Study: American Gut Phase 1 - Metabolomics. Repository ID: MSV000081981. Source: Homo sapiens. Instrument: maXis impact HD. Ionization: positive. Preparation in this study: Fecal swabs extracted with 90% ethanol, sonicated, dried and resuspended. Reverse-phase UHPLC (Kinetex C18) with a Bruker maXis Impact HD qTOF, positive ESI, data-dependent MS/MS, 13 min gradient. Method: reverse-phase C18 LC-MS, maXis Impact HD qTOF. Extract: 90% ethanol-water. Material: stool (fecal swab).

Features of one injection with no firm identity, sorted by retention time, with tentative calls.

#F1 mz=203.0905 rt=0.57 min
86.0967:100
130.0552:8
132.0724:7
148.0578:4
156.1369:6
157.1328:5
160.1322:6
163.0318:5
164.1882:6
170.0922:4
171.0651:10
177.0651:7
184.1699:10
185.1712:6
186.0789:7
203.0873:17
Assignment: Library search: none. Formula: undetermined. Neutral losses: CH4O to 171.0651.

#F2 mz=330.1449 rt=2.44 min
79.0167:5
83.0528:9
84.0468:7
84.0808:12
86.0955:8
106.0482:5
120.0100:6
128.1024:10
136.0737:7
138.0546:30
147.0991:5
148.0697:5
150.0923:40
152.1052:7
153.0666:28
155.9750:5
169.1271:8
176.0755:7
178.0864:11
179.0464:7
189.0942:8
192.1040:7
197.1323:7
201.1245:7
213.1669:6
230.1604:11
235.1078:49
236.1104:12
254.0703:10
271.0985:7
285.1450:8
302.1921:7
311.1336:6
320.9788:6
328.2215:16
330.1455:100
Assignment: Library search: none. Formula: undetermined. Low-mass fragments fit 86.0955 C5H12N+, 84.0808 C5H10N+.

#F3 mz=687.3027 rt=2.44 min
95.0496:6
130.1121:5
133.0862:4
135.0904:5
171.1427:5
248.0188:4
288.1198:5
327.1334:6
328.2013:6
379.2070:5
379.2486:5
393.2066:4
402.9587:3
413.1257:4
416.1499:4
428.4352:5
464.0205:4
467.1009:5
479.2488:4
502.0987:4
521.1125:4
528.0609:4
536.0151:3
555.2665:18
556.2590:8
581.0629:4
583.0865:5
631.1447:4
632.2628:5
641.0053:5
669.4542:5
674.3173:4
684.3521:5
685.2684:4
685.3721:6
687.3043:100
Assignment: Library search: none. Formula: undetermined. Low-mass fragments fit 95.0496 C6H7O+.

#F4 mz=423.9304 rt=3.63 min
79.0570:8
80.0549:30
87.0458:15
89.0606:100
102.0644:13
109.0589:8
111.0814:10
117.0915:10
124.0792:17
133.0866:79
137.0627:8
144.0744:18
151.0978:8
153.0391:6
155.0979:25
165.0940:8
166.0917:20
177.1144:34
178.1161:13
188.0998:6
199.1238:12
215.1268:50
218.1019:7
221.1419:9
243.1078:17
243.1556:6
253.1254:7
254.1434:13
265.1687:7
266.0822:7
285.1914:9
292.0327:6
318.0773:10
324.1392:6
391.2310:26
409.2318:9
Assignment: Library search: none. Formula: undetermined. Low-mass fragments fit 117.0915 C6H13O2+.

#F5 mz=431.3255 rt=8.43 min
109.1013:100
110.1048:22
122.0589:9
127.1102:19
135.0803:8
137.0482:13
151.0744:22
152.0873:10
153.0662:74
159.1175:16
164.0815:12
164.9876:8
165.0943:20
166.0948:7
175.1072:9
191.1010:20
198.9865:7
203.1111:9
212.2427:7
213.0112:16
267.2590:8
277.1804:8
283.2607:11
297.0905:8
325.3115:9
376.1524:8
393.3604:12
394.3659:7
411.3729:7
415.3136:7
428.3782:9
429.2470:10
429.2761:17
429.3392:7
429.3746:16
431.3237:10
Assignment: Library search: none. Formula: undetermined. Low-mass fragments fit 159.1175 C12H15+, 109.1013 C8H13+.

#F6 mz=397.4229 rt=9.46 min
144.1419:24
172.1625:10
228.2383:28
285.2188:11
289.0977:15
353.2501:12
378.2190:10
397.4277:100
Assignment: Best ion formula, uncertain: C26H54NO+. What was isolated is the M+1 isotope of that ion.
